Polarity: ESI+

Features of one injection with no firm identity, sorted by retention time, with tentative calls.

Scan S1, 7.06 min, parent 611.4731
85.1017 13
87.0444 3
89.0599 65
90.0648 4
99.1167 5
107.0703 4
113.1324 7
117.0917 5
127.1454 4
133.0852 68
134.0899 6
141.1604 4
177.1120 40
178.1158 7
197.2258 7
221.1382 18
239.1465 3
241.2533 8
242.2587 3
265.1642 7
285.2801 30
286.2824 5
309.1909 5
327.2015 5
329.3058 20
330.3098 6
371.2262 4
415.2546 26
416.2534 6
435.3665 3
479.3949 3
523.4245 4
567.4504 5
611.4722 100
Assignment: Likely CCCCCCCCCCCCCCOCCOCCOCCOCCOCCOCCOCCOCCOCCO or a close isomer (C32H66O10, [M+H]+). Likely class: Organooxygen compounds. (p = 0.72).
Peak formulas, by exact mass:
85.1017 C6H13+
87.0444 C4H7O2+
89.0599 C4H9O2+
99.1167 C7H15+
107.0703 C4H11O3+
113.1324 C8H17+
117.0917 C6H13O2+
133.0852 C6H13O3+
177.1120 C8H17O4+
197.2258 C14H29+
221.1382 C10H21O5+
241.2533 C16H33O+
265.1642 C12H25O6+
309.1909 C14H29O7+
327.2015 C14H31O8+
329.3058 C20H41O3+
371.2262 C16H35O9+
415.2546 C18H39O10+
435.3665 C24H51O6+
479.3949 C26H55O7+
611.4722 precursor
Possible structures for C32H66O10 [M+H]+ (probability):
CCCCCCCCCCCCCCOCCOCCOCCOCCOCCOCCOCCOCCOCCO: 72%
none of these: 28%

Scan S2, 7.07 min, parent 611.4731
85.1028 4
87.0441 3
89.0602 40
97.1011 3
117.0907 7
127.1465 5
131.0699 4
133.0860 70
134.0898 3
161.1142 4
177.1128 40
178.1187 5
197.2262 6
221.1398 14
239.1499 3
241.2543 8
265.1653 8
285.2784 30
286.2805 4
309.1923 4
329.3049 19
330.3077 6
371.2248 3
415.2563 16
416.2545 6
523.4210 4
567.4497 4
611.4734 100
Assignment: Likely CCCCCCCCCCCCCCOCCOCCOCCOCCOCCOCCOCCOCCOCCO or a close isomer (C32H66O10, [M+H]+). Likely class: Organooxygen compounds. (p = 0.72).
Peak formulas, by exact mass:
87.0441 C4H7O2+
89.0602 C4H9O2+
97.1011 C7H13+
117.0907 C6H13O2+
131.0699 C6H11O3+
133.0860 C6H13O3+
197.2262 C14H29+
265.1653 C12H25O6+
285.2784 C18H37O2+
329.3049 C20H41O3+
523.4210 C28H59O8+ (C4H8O2 lost)
611.4734 precursor
Possible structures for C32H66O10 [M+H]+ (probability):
CCCCCCCCCCCCCCOCCOCCOCCOCCOCCOCCOCCOCCOCCO: 72%
none of these: 28%

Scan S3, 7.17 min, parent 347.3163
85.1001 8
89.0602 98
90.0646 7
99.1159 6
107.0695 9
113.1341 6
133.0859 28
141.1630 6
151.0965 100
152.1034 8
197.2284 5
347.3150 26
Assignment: Likely 2-[2-(2-tetradecoxyethoxy)ethoxy]ethanol, CCCCCCCCCCCCCCOCCOCCOCCO or a close isomer (C20H42O4, [M+H]+). Likely class: Organooxygen compounds. (p = 0.73).
Peak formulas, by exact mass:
85.1001 C6H13+
99.1159 C7H15+
107.0695 C4H11O3+
141.1630 C10H21+
151.0965 C6H15O4+
347.3150 precursor
Possible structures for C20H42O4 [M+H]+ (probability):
2-[2-(2-tetradecoxyethoxy)ethoxy]ethanol, CCCCCCCCCCCCCCOCCOCCOCCO: 73%
none of these: 27%

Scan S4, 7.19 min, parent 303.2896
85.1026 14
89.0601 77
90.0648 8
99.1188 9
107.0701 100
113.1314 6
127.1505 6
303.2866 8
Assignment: Ion formula probably C18H39O3+. A better scan would help confirm this. (p = 0.77).
Peak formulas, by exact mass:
107.0701 C4H11O3+
113.1314 C8H17+
303.2866 precursor
Possible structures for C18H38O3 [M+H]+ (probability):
2-(2-tetradecoxyethoxy)ethanol, CCCCCCCCCCCCCCOCCOCCO: 10%
2-methoxy-3-tetradecoxypropan-1-ol, CCCCCCCCCCCCCCOCC(CO)OC: 6%
2-(2-tetradecan-4-yloxyethoxy)ethanol, CCCCCCCCCCC(CCC)OCCOCCO: 5%
2-(2-tetradecan-7-yloxyethoxy)ethanol, CCCCCCCC(CCCCCC)OCCOCCO: 3%
2-[2-(8-ethyldodecan-6-yloxy)ethoxy]ethanol, CCCCCC(CC(CC)CCCC)OCCOCCO: 3%
none of these: 73%

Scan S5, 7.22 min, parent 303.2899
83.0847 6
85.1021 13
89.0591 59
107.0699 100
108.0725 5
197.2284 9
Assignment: Ion formula probably C18H39O3+. A better scan would help confirm this. (p = 0.77).
Peak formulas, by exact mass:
83.0847 C6H11+
107.0699 C4H11O3+
Possible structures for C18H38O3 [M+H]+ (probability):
2-(2-tetradecoxyethoxy)ethanol, CCCCCCCCCCCCCCOCCOCCO: 10%
2-methoxy-3-tetradecoxypropan-1-ol, CCCCCCCCCCCCCCOCC(CO)OC: 6%
2-(2-tetradecan-4-yloxyethoxy)ethanol, CCCCCCCCCCC(CCC)OCCOCCO: 5%
2-(2-tetradecan-7-yloxyethoxy)ethanol, CCCCCCCC(CCCCCC)OCCOCCO: 3%
2-[2-(8-ethyldodecan-6-yloxy)ethoxy]ethanol, CCCCCC(CC(CC)CCCC)OCCOCCO: 3%
none of these: 73%

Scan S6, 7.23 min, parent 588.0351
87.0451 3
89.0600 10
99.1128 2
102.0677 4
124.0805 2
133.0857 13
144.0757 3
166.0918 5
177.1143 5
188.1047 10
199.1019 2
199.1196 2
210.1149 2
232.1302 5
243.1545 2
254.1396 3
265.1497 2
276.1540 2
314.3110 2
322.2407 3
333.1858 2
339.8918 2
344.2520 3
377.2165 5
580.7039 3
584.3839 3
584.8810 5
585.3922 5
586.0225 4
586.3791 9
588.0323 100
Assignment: Fragments with one fitting formula: 133.0857 C6H13O3+, 89.0600 C4H9O2+.

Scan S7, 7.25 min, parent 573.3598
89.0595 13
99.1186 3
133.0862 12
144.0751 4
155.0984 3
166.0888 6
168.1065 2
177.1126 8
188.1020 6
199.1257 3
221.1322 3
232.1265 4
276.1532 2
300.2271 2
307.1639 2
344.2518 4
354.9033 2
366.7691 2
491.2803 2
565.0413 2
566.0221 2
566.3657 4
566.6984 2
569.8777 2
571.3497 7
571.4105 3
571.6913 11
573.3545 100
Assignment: Fragments with one fitting formula: 133.0862 C6H13O3+, 89.0595 C4H9O2+.

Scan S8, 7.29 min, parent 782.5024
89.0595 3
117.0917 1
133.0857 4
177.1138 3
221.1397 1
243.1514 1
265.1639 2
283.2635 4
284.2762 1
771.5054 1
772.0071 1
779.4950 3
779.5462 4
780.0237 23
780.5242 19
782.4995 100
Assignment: Fragments with one fitting formula: 133.0857 C6H13O3+, 89.0595 C4H9O2+.

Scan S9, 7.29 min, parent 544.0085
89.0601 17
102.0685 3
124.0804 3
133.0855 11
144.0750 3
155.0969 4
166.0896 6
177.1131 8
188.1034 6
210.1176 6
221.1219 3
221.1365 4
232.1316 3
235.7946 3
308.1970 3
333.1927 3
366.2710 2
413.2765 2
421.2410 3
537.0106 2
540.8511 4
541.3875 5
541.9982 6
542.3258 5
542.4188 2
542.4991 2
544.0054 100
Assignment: Fragments with one fitting formula: 133.0855 C6H13O3+, 89.0601 C4H9O2+.

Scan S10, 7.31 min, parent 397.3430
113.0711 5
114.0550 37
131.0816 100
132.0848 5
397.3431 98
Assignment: C23H45N2O3+; most likely C23H44N2O3 as [M+H]+. No structure assigned. (p = 0.79).
Peak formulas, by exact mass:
113.0711 C5H9N2O+
114.0550 C5H8NO2+
131.0816 C5H11N2O2+
397.3431 precursor
Possible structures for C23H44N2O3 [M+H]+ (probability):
CCCCCCCCCCCCCCCCCC(=O)NCCN1CCOC1=O (in silico): 16%
none of these: 84%

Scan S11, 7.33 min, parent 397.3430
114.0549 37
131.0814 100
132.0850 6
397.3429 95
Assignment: C23H45N2O3+; most likely C23H44N2O3 as [M+H]+. No structure assigned. (p = 0.79).
Peak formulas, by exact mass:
114.0549 C5H8NO2+
131.0814 C5H11N2O2+
397.3429 precursor
Possible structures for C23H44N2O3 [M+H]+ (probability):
CCCCCCCCCCCCCCCCCC(=O)NCCN1CCOC1=O (in silico): 16%
none of these: 84%

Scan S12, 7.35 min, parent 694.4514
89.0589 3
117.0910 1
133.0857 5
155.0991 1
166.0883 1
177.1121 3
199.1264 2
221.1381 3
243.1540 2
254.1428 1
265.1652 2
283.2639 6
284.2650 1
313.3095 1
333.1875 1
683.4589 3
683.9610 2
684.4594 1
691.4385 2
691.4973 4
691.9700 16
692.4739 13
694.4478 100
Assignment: Fragments with one fitting formula: 133.0857 C6H13O3+, 89.0589 C4H9O2+.

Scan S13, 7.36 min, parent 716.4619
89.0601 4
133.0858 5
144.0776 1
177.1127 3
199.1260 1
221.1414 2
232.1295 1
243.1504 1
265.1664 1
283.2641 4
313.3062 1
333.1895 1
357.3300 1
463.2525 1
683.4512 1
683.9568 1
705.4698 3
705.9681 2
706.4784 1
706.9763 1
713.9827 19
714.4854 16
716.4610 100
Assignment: Ion formula probably C34H70NO12S+. A better scan would help confirm this.

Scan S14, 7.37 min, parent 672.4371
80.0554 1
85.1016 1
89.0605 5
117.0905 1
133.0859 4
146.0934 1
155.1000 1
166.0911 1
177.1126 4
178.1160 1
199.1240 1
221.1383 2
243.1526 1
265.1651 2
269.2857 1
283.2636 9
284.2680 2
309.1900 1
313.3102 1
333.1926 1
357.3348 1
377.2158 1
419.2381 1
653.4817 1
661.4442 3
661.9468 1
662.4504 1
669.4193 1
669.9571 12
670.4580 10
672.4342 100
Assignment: Fragments with one fitting formula: 133.0859 C6H13O3+, 85.1016 C6H13+.

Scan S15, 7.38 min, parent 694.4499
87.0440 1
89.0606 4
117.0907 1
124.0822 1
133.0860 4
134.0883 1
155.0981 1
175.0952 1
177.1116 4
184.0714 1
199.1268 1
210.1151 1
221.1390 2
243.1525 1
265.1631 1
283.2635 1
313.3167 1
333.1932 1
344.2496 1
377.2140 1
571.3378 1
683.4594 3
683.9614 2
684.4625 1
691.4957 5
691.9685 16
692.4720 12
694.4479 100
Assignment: Fragments with one fitting formula: 133.0860 C6H13O3+, 117.0907 C6H13O2+, 87.0440 C4H7O2+.

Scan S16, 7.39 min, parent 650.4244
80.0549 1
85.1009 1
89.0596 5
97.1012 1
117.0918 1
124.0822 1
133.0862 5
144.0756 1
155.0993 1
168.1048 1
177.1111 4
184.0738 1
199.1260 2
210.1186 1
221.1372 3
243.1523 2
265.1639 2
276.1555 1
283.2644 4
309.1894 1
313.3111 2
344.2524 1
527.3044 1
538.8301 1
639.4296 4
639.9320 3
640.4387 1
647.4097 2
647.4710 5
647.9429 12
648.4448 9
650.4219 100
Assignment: Fragments with one fitting formula: 133.0862 C6H13O3+, 97.1012 C7H13+, 89.0596 C4H9O2+, 85.1009 C6H13+.
